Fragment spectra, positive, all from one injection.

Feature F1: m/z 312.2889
69.0704=13% [C5H9+]|73.0288=13% [C3H5O2+]|81.0701=14% [C6H9+]|89.0598=12%|90.0549=21% [C3H8NO2+]|95.0855=16% [C7H11+]|97.1012=11% [C7H13+]|109.1014=12% [C8H13+]|266.2840=100% [C18H36N+ (CH2O2 lost)]|312.2899=25% [precursor]
Identity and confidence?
C19H38NO2+; most likely C19H37NO2 as [M+H]+. No structure assigned. Likely class: Carboxylic acids and derivatives. Retention 255 s.

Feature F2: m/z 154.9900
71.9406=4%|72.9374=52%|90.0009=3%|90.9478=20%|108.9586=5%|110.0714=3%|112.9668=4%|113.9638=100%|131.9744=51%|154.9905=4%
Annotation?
Reads as inorganic or metal-containing ion. Retention 255 s.

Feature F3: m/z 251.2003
55.0184=38% [C3H3O+]|67.0546=44% [C5H7+]|80.9481=56%|81.0700=63% [C6H9+]|95.0854=45% [C7H11+]|107.0855=33% [C8H11+]|121.1011=42% [C9H13+]|125.0963=99% [C8H13O+]|136.0617=100%|222.1852=41%
Best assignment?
The ion is C16H27O2+. Retention 256 s.

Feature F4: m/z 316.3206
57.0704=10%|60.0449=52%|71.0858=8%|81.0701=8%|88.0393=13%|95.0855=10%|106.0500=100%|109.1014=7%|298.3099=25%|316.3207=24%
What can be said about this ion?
Best ion formula, uncertain: C19H42NO2+. Retention 258 s.

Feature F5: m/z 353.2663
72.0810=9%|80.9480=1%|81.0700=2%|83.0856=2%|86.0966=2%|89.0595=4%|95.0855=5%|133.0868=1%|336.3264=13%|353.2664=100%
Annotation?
Small ions: 133.0868 C6H13O3+, 95.0855 C7H11+, 89.0595 C4H9O2+, 86.0966 C5H12N+, 83.0856 C6H11+, 81.0700 C6H9+, 72.0810 C4H10N+. Possible markers: 89.0595 (polyethylene glycol unit). No formula scored well. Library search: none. Retention 259 s.

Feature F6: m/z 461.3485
70.0655=30% [C4H8N+]|89.0598=12%|98.9842=57%|112.0870=16% [C5H10N3+]|116.0705=18% [C5H10NO2+]|119.0856=12% [C9H11+]|158.0926=38% [C6H12N3O2+]|173.0211=37%|175.1193=20% [C6H15N4O2+]|461.3490=100% [precursor]
Which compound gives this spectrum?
The ion is C26H45N4O3+. Likely class: Carboxylic acids and derivatives. Retention 261 s.

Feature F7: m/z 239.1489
57.0704=5% [C4H9+]|73.0288=10% [C3H5O2+]|87.0443=3%|89.0598=100% [C4H9O2+ from *CCOCCO]|95.0854=2%|109.1013=2%|133.0860=35% [C6H13O3+ from *CCOCCOCCO]|177.1122=4% [C8H17O4+ from *CCOCCOCCOCCO]|195.1222=5% [C8H19O5+ (C2H4O lost)]|239.1491=7% [precursor]
Annotation?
Likely pentaethylene glycol, OCCOCCOCCOCCOCCO (C10H22O6, [M+H]+). Likely class: Organooxygen compounds. Retention 261 s.
Candidates for C10H22O6 [M+H]+, with the chance of each: pentaethylene glycol, OCCOCCOCCOCCOCCO: 0.88; something else: 0.12

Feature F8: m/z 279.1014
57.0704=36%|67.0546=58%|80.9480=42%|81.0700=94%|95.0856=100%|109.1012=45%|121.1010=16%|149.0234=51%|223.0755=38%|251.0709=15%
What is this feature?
Losses from the precursor: C2H4 to 251.0709. Formula candidates: C18H15O3+ (87% of fragment height). If C18H15O3+: fragment formulas: 251.0709 C16H11O3+, 223.0755 C15H11O2+, 149.0234 C8H5O3+, 81.0700 C6H9+, 67.0546 C5H7+. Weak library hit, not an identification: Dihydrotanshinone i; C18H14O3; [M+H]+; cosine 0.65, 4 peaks. Retention 262 s.

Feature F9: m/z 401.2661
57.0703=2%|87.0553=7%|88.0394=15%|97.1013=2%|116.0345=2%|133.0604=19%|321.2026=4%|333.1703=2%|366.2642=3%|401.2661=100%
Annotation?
The ion is C23H38NaO4+. Another ion of the same compound would help confirm this. Retention 263 s.

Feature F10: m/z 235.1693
57.0704=17% [C4H9+ from *C(C)(C)C]|123.0442=1% [C7H7O2+]|179.1068=23% [C11H15O2+ from *c1cc(C=O)cc(C(C)(C)C)c1O]|180.1104=1%|235.1694=100% [precursor]
Annotation?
Likely 3,5-Ditert-butyl-4-hydroxybenzaldehyde, CC(C)(C)c1cc(C=O)cc(C(C)(C)C)c1O (C15H22O2, [M+H]+). Retention 264 s.
Candidates for C15H22O2 [M+H]+, with the chance of each: 3,5-Ditert-butyl-4-hydroxybenzaldehyde, CC(C)(C)c1cc(C=O)cc(C(C)(C)C)c1O: 0.88; 3,5-Di-tert-butylsalicylaldehyde, CC(C)(C)c1cc(C=O)c(O)c(C(C)(C)C)c1: 0.06; something else: 0.06

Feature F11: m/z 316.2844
70.0655=9% [C4H8N+]|88.0758=50% [C4H10NO+]|106.0863=100% [C4H12NO2+]|127.0177=4%|128.0263=6%|161.9872=4%|163.9845=5%|255.2316=18% [C16H31O2+ (C2H7NO lost)]|298.2739=6% [C18H36NO2+ (H2O lost)]|316.2848=15% [precursor]
What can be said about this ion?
Likely N,N-bis(2-hydroxyethyl)tetradecanamide, CCCCCCCCCCCCCC(=O)N(CCO)CCO or a close isomer (C18H37NO3, [M+H]+). Likely class: Fatty Acyls. Retention 264 s.
Candidates for C18H37NO3 [M+H]+, with the chance of each: N,N-bis(2-hydroxyethyl)tetradecanamide, CCCCCCCCCCCCCC(=O)N(CCO)CCO: 0.72; something else: 0.28

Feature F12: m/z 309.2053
57.0704=39% [C4H9+]|71.0858=27% [C5H11+]|85.0286=72% [C4H5O2+]|85.1015=32% [C6H13+]|89.0599=100%|115.0390=71% [C5H7O3+]|133.0861=29%|151.0966=64% [C6H15O4+]|175.1118=26% [C12H15O+]|221.1174=68% [C13H17O3+ (C5H12O lost)]
What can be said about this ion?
C18H29O4+; most likely C18H28O4 as [M+H]+. No structure assigned. Retention 264 s.

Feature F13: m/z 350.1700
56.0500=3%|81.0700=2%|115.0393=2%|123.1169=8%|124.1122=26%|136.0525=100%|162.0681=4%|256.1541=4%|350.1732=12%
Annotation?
Small ions: 124.1122 C8H14N+, 123.1169 C9H15+. Formula candidates: C17H24N3O5+ (100% of fragment height). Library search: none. Retention 264 s.

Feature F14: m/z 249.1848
57.0704=16% [C4H9+]|124.0870=4%|137.0595=6% [C8H9O2+]|162.0428=5%|185.0486=4%|193.1223=59% [C12H17O2+ (C4H8 lost)]|194.1259=3%|203.0593=3%|222.1856=4%|249.1849=100% [precursor]
Annotation?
C16H25O2+; most likely C16H24O2 as [M+H]+. No structure assigned. This scan alone may not settle the call. Retention 265 s.
Candidates for C16H24O2 [M+H]+, with the chance of each: 3',5'-Bis(tert-butyl)-4'-hydroxyacetophenone, CC(=O)c1cc(C(C)(C)C)c(O)c(C(C)(C)C)c1: 0.20; 1-(3,5-ditert-butyl-2-hydroxyphenyl)ethanone, CC(=O)c1cc(C(C)(C)C)cc(C(C)(C)C)c1O: 0.04; something else: 0.76

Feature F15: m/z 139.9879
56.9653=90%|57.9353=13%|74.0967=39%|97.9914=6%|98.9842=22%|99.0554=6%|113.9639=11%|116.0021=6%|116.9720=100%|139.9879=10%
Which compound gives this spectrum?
Reads as inorganic or metal-containing ion. Retention 265 s.

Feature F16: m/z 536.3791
57.0704=5% [C4H9+]|83.0858=5% [C6H11+]|97.1013=4% [C7H13+]|106.0499=13% [C3H8NO3+]|118.0499=18% [C4H8NO3+]|268.2997=81% [C18H38N+]|269.3028=6%|356.3164=100% [C21H42NO3+]|357.3190=7%|374.3269=45% [C21H44NO4+]
What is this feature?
A weak lead: HexCer 21:0;O3, C27H53NO9, [M+H]+. Retention 266 s.

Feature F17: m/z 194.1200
58.0656=16% [C3H8N+]|89.0598=11%|107.0491=3% [C7H7O+ (C4H9NO lost)]|112.9664=2%|133.0851=2%|135.0441=50% [C8H7O2+ (C3H9N lost)]|136.0475=2%|146.0966=2%|167.0704=2%|194.1176=100% [precursor]
Identity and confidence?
C11H16NO2+; most likely C11H15NO2 as [M+H]+. No structure assigned. Retention 268 s.
Candidates for C11H15NO2 [M+H]+, with the chance of each: Butyl 4-aminobenzoate, CCCCOC(=O)c1ccc(N)cc1: 0.20; pentyl pyridine-4-carboxylate, CCCCCOC(=O)c1ccncc1: 0.04; something else: 0.76

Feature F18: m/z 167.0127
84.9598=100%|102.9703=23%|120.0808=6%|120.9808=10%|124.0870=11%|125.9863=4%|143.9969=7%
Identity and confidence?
Likely calcium adduct ion: CaC5H7N2O2+. Retention 270 s.

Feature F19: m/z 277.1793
57.0703=14% [C4H9+]|179.1067=16% [C11H15O2+ (C6H10O lost)]|219.1380=2%|235.1693=100% [C15H23O2+ (C2H2O lost)]|236.1725=7%|277.1796=83% [precursor]
Which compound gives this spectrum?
[M+H]+ of C17H24O3; a weak lead is (2,6-ditert-butyl-4-formylphenyl) acetate, CC(=O)Oc1c(C(C)(C)C)cc(C=O)cc1C(C)(C)C or something close to it. Retention 271 s.
Candidates for C17H24O3 [M+H]+, with the chance of each: (2,6-ditert-butyl-4-formylphenyl) acetate, CC(=O)Oc1c(C(C)(C)C)cc(C=O)cc1C(C)(C)C: 0.27; (2,4-ditert-butyl-6-formylphenyl) acetate, CC(=O)Oc1c(C=O)cc(C(C)(C)C)cc1C(C)(C)C: 0.05; (3,6-ditert-butyl-2-formylphenyl) acetate, CC(=O)Oc1c(C(C)(C)C)ccc(C(C)(C)C)c1C=O: 0.03; CC(=O)OC=C1C=C(C(C)(C)C)C(=O)C(C(C)(C)C)=C1: 0.03; something else: 0.62

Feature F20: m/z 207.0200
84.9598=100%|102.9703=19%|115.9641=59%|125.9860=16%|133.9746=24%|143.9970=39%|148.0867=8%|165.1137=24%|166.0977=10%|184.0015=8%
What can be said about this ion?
Likely calcium adduct ion: CaC8H9NO3+. Retention 275 s.

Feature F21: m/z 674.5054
57.0704=23% [C4H9+]|71.0859=20% [C5H11+]|73.0651=6% [C4H9O+]|85.1013=19% [C6H13+]|87.0442=10% [C4H7O2+]|89.0598=100% [C4H9O2+]|99.1168=4%|117.0910=8% [C6H13O2+]|133.0860=49% [C6H13O3+]|177.1122=15% [C8H17O4+]
Best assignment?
[M+NH4]+ of C33H68O12; a weak lead is CCCCCCCCCCCOCCOCCOCCOCCOCCOCCOCCOCCOCCOCCOCCO or something close to it. Likely class: Organooxygen compounds. Retention 277 s.
Candidates for C33H68O12 [M+NH4]+, with the chance of each: CCCCCCCCCCCOCCOCCOCCOCCOCCOCCOCCOCCOCCOCCOCCO: 0.66; something else: 0.34

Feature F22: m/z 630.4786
57.0704=21% [C4H9+]|71.0858=20% [C5H11+]|73.0650=5% [C4H9O+]|85.1014=18% [C6H13+]|87.0443=8% [C4H7O2+]|89.0598=100% [C4H9O2+]|117.0909=5% [C6H13O2+]|133.0860=52% [C6H13O3+]|155.1803=4% [C11H23+]|177.1122=15% [C8H17O4+]
Annotation?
[M+NH4]+ of C31H64O11; a weak lead is CCCCCCCCCCCOCCOCCOCCOCCOCCOCCOCCOCCOCCOCCO or something close to it. Likely class: Organooxygen compounds. Retention 277 s.
Candidates for C31H64O11 [M+NH4]+, with the chance of each: CCCCCCCCCCCOCCOCCOCCOCCOCCOCCOCCOCCOCCOCCO: 0.61; something else: 0.39

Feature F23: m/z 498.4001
57.0704=22% [C4H9+]|71.0859=19% [C5H11+]|85.1013=19% [C6H13+]|87.0442=4% [C4H7O2+]|89.0598=100% [C4H9O2+]|99.1170=4%|133.0860=58% [C6H13O3+]|177.1123=15% [C8H17O4+]|327.2012=14% [C14H31O8+]|481.3736=8% [C25H53O8+ (NH3 lost)]
What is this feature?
[M+NH4]+ of C25H52O8; a weak lead is CCCCCCCCCCCOCCOCCOCCOCCOCCOCCOCCO or something close to it. Likely class: Organooxygen compounds. Retention 280 s.
Candidates for C25H52O8 [M+NH4]+, with the chance of each: CCCCCCCCCCCOCCOCCOCCOCCOCCOCCOCCO: 0.55; something else: 0.45

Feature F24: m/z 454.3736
57.0704=21% [C4H9+]|59.0497=4% [C3H7O+]|71.0859=19% [C5H11+]|85.1013=16% [C6H13+]|89.0598=100% [C4H9O2+]|133.0860=51% [C6H13O3+]|177.1124=15% [C8H17O4+]|195.1226=4% [C8H19O5+]|283.1747=20% [C12H27O7+]|437.3481=10% [C23H49O7+ (NH3 lost)]
Which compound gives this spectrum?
[M+NH4]+ of C23H48O7; a weak lead is CCCCCCCCCCCOCCOCCOCCOCCOCCOCCO or something close to it. Likely class: Organooxygen compounds. Retention 280 s.
Candidates for C23H48O7 [M+NH4]+, with the chance of each: CCCCCCCCCCCOCCOCCOCCOCCOCCOCCO: 0.67; something else: 0.33

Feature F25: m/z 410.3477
57.0704=17% [C4H9+]|71.0858=14% [C5H11+]|85.1013=16% [C6H13+]|89.0598=100%|133.0860=59%|151.0966=5% [C6H15O4+]|177.1121=8%|195.1229=4%|239.1489=36% [C10H23O6+]|393.3221=15% [C21H45O6+ (NH3 lost)]
Annotation?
[M+NH4]+ of C21H44O6; a weak lead is 2-[2-[2-[2-(2-undecoxyethoxy)ethoxy]ethoxy]ethoxy]ethanol, CCCCCCCCCCCOCCOCCOCCOCCOCCO or something close to it. Likely class: Organooxygen compounds. Retention 281 s.
Candidates for C21H44O6 [M+NH4]+, with the chance of each: 2-[2-[2-[2-(2-undecoxyethoxy)ethoxy]ethoxy]ethoxy]ethanol, CCCCCCCCCCCOCCOCCOCCOCCOCCO: 0.58; CC(C)CCCCCCCCOCCOCCOCCOCCOCCO: 0.06; CCCCCCCC(C)CCOCCOCCOCCOCCOCCO: 0.05; CCC(C)CCCCCCCOCCOCCOCCOCCOCCO: 0.05; something else: 0.26

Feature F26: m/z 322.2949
57.0703=24% [C4H9+]|71.0857=24% [C5H11+]|80.9478=10%|81.0702=5% [C6H9+]|85.1015=25% [C6H13+]|89.0598=100%|133.0860=25%|151.0967=77% [C6H15O4+]|276.8530=6%|305.2700=11% [C17H37O4+ (NH3 lost)]
Best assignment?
Likely 2-[2-(2-undecoxyethoxy)ethoxy]ethanol, CCCCCCCCCCCOCCOCCOCCO or a close isomer (C17H36O4, [M+NH4]+). Likely class: Organooxygen compounds. Retention 282 s.
Candidates for C17H36O4 [M+NH4]+, with the chance of each: 2-[2-(2-undecoxyethoxy)ethoxy]ethanol, CCCCCCCCCCCOCCOCCOCCO: 0.72; something else: 0.28

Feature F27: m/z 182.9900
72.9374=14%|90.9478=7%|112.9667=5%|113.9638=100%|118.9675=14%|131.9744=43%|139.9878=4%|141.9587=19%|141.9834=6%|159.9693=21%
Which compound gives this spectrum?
Reads as inorganic or metal-containing ion. Retention 283 s.

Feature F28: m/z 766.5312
57.0704=14% [C4H9+]|71.0859=23% [C5H11+]|85.1013=17% [C6H13+]|87.0441=34% [C4H7O2+]|89.0598=100% [C4H9O2+]|121.0649=14% [C8H9O+]|133.0860=64% [C6H13O3+]|177.1127=12% [C8H17O4+]|247.2066=17% [C17H27O+]|291.2314=25% [C19H31O2+]
Annotation?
[M+NH4]+ of C39H72O13; a weak lead is CCCCCCCCCc1ccc(OCCOCCOCCOCCOCCOCCOCCOCCOCCOCCOCCOCCO)cc1 or something close to it. Likely class: Phenol ethers. Retention 283 s.
Candidates for C39H72O13 [M+NH4]+, with the chance of each: CCCCCCCCCc1ccc(OCCOCCOCCOCCOCCOCCOCCOCCOCCOCCOCCOCCO)cc1: 0.34; CCCCCCC(C)(C)c1ccc(OCCOCCOCCOCCOCCOCCOCCOCCOCCOCCOCCOCCO)cc1: 0.10; CCC(C)CCC(CC)c1ccc(OCCOCCOCCOCCOCCOCCOCCOCCOCCOCCOCCOCCO)cc1: 0.06; CCCCC(CCCC)c1ccc(OCCOCCOCCOCCOCCOCCOCCOCCOCCOCCOCCOCCO)cc1: 0.03; something else: 0.47

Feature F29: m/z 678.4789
57.0704=16% [C4H9+]|71.0859=33% [C5H11+]|85.1013=21% [C6H13+]|87.0442=24% [C4H7O2+]|89.0598=100% [C4H9O2+]|121.0649=14% [C8H9O+]|133.0860=63% [C6H13O3+]|177.1123=17% [C8H17O4+]|247.2057=18% [C17H27O+]|291.2315=25% [C19H31O2+]
Identity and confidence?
[M+NH4]+ of C35H64O11; a weak lead is CCCCCCCCCc1ccc(OCCOCCOCCOCCOCCOCCOCCOCCOCCOCCO)cc1 or something close to it. Retention 283 s.
Candidates for C35H64O11 [M+NH4]+, with the chance of each: CCCCCCCCCc1ccc(OCCOCCOCCOCCOCCOCCOCCOCCOCCOCCO)cc1: 0.18; CCCCCCC(C)(C)c1ccc(OCCOCCOCCOCCOCCOCCOCCOCCOCCOCCO)cc1: 0.14; CC(C)CC(C)CC(C)c1ccc(OCCOCCOCCOCCOCCOCCOCCOCCOCCOCCO)cc1: 0.06; something else: 0.62

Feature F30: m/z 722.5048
57.0704=12% [C4H9+]|71.0858=28% [C5H11+]|85.1014=20% [C6H13+]|87.0442=27% [C4H7O2+]|89.0598=100% [C4H9O2+]|121.0645=14% [C8H9O+]|133.0860=61% [C6H13O3+]|177.1125=12% [C8H17O4+]|247.2061=15% [C17H27O+]|291.2313=23% [C19H31O2+]
Which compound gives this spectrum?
[M+NH4]+ of C37H68O12; a weak lead is CCCCCCCCCc1ccc(OCCOCCOCCOCCOCCOCCOCCOCCOCCOCCOCCO)cc1 or something close to it. Likely class: Phenol ethers. Retention 284 s.
Candidates for C37H68O12 [M+NH4]+, with the chance of each: CCCCCCCCCc1ccc(OCCOCCOCCOCCOCCOCCOCCOCCOCCOCCOCCO)cc1: 0.37; CCCCCCC(C)(C)c1ccc(OCCOCCOCCOCCOCCOCCOCCOCCOCCOCCOCCO)cc1: 0.11; CCC(C)CCC(CC)c1ccc(OCCOCCOCCOCCOCCOCCOCCOCCOCCOCCOCCO)cc1: 0.06; something else: 0.46

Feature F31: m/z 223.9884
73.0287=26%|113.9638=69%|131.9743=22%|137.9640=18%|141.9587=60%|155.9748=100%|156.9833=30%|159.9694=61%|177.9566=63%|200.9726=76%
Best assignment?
Reads as inorganic or metal-containing ion. Retention 284 s.

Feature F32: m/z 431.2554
67.0546=30% [C5H7+]|81.0701=26% [C6H9+]|89.0598=33%|95.0855=20% [C7H11+]|112.9999=100% [C3H6KO2+]|121.1012=32% [C9H13+]|133.0859=26%|135.1169=24% [C10H15+]|149.1325=20% [C11H17+]|161.1325=16% [C12H17+]
Which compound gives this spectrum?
Best ion formula, uncertain: C24H40KO4+. Retention 285 s.

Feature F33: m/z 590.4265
57.0704=14% [C4H9+]|71.0858=36% [C5H11+]|85.1013=23% [C6H13+]|89.0598=100%|121.0649=24% [C8H9O+]|133.0860=68%|165.0912=18% [C10H13O2+]|177.1124=17%|247.2057=23% [C17H27O+]|291.2314=32% [C19H31O2+]
Best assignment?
[M+NH4]+ of C31H56O9; a weak lead is CCCCCCCCCc1ccc(OCCOCCOCCOCCOCCOCCOCCOCCO)cc1 or something close to it. Likely class: Phenol ethers. Retention 285 s.
Candidates for C31H56O9 [M+NH4]+, with the chance of each: CCCCCCCCCc1ccc(OCCOCCOCCOCCOCCOCCOCCOCCO)cc1: 0.30; CCCCCCC(C)(C)c1ccc(OCCOCCOCCOCCOCCOCCOCCOCCO)cc1: 0.20; something else: 0.50

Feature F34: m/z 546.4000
57.0704=16% [C4H9+]|71.0859=34% [C5H11+]|85.1013=23% [C6H13+]|89.0598=100%|121.0649=35% [C8H9O+]|133.0860=64%|165.0912=23% [C10H13O2+]|177.1124=17%|247.2056=21% [C17H27O+]|291.2315=29% [C19H31O2+]
Annotation?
[M+NH4]+ of C29H52O8; a weak lead is CCCCCCCCCc1ccc(OCCOCCOCCOCCOCCOCCOCCO)cc1 or something close to it. Likely class: Benzene and substituted derivatives. Retention 286 s.
Candidates for C29H52O8 [M+NH4]+, with the chance of each: CCCCCCCCCc1ccc(OCCOCCOCCOCCOCCOCCOCCO)cc1: 0.22; CCCCCCC(C)(C)c1ccc(OCCOCCOCCOCCOCCOCCOCCO)cc1: 0.18; something else: 0.60

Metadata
Source given for the study: environmental samples
Mass spectrometer: Q Exactive
Preparation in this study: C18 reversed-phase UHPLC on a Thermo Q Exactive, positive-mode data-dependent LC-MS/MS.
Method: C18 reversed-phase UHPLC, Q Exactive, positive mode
Study: EMP 500 Metabolomics
Tags: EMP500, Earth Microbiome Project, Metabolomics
